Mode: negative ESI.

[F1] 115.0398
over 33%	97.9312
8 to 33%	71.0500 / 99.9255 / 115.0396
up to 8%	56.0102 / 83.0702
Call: C5H7O3-; most likely C5H8O3 as [M-H]-. No structure assigned. The spectrum may be mixed. RT 2.4 min. CE 40.

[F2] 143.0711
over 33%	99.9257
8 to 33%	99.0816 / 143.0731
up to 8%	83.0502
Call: Ion formula C7H11O3-; adduct and structure open. The spectrum may be mixed. RT 2.4 min. CE 40.

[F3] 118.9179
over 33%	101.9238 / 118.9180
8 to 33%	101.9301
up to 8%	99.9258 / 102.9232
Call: Likely inorganic or metal-containing ion. The spectrum may be mixed. RT 2.4 min. CE 40.

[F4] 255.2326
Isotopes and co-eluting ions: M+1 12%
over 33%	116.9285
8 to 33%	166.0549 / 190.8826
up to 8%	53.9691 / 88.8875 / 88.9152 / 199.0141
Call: Tentative composition C16H31O2-. Much of the strong signal is not assigned to this ion. RT 2.4 min. CE 40.

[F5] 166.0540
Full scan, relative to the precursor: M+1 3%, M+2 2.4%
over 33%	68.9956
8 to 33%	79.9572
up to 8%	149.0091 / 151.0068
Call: Tentative composition C5H12NO3S-. This scan alone may not settle the call. Much of the strong signal is not assigned to this ion. RT 2.4 min. CE 40.

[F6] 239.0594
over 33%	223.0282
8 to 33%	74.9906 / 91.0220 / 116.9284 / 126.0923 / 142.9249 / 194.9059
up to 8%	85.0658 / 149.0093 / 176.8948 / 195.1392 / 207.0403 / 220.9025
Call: Formula candidates: C8H15O6S-, score 0.59. If right, neutral C8H16O6S, [M-H]-. Under C8H15O6S-: fragments: 223.0282 C7H11O6S-, 149.0093 C4H5O6-, 91.0220 C3H7OS-, 85.0658 C5H9O-, 74.9906 C2H3OS-. The spectrum may be mixed. RT 2.4 min. CE 40.

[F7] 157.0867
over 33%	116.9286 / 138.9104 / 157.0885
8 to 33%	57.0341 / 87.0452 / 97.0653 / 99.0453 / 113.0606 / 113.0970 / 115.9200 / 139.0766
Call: Tentative composition C8H13O3-. The spectrum may be mixed. RT 2.4 min. CE 40.

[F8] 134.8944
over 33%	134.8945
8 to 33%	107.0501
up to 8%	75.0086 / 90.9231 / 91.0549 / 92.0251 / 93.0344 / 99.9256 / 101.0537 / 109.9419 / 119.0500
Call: No confident match or formula. RT 2.4 min. CE 40.

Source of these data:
MS platform: Thermo Q Exactive HF-X Orbitrap
Study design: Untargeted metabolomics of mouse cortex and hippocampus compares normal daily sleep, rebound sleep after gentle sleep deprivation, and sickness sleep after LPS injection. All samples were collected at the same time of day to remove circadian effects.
Run type: pooled QC
Method: data-dependent MS/MS, negative mode
Sample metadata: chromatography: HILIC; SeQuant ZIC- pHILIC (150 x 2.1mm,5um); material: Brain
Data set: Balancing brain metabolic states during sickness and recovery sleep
